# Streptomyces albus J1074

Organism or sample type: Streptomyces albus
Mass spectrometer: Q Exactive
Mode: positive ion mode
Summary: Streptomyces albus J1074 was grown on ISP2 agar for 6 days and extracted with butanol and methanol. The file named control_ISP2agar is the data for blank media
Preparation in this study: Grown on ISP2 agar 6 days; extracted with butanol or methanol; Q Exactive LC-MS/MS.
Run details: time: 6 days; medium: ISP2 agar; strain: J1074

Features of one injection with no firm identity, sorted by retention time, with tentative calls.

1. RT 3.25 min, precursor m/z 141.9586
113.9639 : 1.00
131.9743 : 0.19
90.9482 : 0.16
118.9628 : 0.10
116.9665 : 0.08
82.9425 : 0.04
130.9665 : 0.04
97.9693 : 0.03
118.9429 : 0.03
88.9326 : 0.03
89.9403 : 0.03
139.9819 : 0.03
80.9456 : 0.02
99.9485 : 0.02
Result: Reads as inorganic or metal-containing ion.

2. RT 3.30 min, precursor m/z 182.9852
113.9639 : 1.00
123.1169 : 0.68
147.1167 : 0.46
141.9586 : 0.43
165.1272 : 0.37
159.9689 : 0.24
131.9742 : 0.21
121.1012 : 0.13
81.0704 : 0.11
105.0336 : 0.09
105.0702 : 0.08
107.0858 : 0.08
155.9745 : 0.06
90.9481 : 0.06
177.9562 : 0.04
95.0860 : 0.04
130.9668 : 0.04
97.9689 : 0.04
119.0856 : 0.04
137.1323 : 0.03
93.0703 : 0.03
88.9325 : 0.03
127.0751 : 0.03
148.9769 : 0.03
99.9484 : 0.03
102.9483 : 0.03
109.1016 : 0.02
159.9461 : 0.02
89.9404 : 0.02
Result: Reads as inorganic or metal-containing ion. A better scan would help confirm this.

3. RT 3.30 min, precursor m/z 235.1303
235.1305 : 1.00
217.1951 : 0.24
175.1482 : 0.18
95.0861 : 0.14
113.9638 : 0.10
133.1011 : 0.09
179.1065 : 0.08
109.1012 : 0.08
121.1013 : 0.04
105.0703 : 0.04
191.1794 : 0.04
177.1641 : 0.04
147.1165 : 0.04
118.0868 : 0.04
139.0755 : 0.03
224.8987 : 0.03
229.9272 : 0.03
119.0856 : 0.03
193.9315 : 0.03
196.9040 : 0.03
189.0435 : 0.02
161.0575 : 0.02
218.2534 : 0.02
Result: Small ions: 121.1013 C9H13+, 118.0868 C5H12NO2+, 109.1012 C8H13+, 95.0861 C7H11+.

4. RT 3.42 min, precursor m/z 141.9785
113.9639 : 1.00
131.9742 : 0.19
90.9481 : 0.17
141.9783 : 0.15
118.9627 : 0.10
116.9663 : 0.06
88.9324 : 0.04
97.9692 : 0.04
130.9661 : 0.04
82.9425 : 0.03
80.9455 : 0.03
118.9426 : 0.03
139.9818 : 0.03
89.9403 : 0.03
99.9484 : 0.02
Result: Reads as inorganic or metal-containing ion.

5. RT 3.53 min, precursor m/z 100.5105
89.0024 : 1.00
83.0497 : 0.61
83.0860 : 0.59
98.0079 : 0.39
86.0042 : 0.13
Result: Unassigned.

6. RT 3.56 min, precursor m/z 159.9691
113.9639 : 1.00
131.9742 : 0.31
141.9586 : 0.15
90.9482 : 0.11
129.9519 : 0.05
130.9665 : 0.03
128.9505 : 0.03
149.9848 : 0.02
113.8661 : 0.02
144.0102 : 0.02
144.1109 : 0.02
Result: Reads as inorganic or metal-containing ion.

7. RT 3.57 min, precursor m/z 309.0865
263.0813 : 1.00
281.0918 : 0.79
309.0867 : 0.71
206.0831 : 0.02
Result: Likely Flazin, O=C(O)c1cc2c([nH]c3ccccc32)c(-c2ccc(CO)o2)n1 (C17H12N2O4, [M+H]+).
Peaks:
- m/z 263.0813 C16H11N2O2+ (loss of CH2O2)
- m/z 281.0918 C16H13N2O3+ (loss of CO)
- m/z 309.0867 C17H13N2O4+ precursor
Structure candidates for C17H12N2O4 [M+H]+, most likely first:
- Flazin, O=C(O)c1cc2c([nH]c3ccccc32)c(-c2ccc(CO)o2)n1, p=76%
- not listed, p=24%

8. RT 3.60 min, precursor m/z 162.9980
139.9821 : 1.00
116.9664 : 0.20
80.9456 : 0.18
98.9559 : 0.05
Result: Reads as inorganic or metal-containing ion.

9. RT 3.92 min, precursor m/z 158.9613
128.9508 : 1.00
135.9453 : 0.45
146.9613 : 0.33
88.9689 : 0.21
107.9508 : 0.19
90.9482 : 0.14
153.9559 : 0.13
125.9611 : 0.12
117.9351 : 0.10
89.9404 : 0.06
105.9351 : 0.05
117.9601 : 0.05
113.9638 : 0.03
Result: Reads as inorganic or metal-containing ion.

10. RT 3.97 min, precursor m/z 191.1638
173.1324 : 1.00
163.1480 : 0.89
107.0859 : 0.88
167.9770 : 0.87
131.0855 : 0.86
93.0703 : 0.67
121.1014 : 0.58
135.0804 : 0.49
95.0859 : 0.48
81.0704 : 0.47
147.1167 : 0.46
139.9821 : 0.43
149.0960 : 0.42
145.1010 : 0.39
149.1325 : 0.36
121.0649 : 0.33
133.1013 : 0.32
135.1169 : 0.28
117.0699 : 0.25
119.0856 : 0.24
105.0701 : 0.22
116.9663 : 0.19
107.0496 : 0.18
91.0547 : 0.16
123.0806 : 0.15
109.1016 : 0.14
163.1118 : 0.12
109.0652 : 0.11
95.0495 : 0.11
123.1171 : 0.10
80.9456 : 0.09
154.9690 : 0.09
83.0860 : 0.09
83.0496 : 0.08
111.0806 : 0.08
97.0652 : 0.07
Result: Reads as inorganic or metal-containing ion. A better scan would help confirm this.

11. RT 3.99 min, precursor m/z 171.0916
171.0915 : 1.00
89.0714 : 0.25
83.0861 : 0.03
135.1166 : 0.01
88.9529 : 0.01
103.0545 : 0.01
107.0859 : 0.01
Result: Unknown.

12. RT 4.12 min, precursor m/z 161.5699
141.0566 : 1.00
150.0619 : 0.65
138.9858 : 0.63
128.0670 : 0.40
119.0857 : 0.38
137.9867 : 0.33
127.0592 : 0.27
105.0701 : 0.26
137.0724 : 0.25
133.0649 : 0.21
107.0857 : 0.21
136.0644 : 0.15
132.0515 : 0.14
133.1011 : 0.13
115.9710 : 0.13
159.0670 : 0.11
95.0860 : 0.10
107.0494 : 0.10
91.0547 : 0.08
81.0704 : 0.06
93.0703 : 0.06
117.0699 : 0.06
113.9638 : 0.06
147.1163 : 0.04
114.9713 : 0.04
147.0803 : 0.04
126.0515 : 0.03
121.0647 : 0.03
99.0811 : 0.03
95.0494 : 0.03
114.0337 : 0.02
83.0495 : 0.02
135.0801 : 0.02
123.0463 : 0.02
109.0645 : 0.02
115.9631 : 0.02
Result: No confident match or formula.

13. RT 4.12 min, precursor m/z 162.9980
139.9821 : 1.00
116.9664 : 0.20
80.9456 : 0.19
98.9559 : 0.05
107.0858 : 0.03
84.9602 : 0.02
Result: Reads as inorganic or metal-containing ion.

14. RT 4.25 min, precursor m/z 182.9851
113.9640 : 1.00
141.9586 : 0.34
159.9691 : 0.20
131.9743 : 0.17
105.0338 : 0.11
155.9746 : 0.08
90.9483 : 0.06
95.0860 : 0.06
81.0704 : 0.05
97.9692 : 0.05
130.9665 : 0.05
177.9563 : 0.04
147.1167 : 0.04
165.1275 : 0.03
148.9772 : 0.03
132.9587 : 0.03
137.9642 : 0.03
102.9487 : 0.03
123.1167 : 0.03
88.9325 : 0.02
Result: Reads as inorganic or metal-containing ion.

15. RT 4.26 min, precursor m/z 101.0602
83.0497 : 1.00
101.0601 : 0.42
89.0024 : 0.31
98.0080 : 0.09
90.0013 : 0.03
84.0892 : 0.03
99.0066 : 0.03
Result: C5H9O2+; most likely C5H8O2 as [M+H]+. No structure assigned.
Peaks:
- m/z 83.0497 C5H7O+ (loss of H2O)
- m/z 101.0601 C5H9O2+ precursor
Structure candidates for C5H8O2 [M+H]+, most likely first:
- Glutaraldehyde, O=CCCCC=O, p=14%
- 3,3-Dimethylacrylic acid, CC(C)=CC(=O)O, p=3%
- not listed, p=83%

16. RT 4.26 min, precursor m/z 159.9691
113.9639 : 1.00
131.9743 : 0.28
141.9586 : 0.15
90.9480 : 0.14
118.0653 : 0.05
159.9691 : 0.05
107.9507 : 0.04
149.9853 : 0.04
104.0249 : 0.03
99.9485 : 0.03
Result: Reads as inorganic or metal-containing ion.
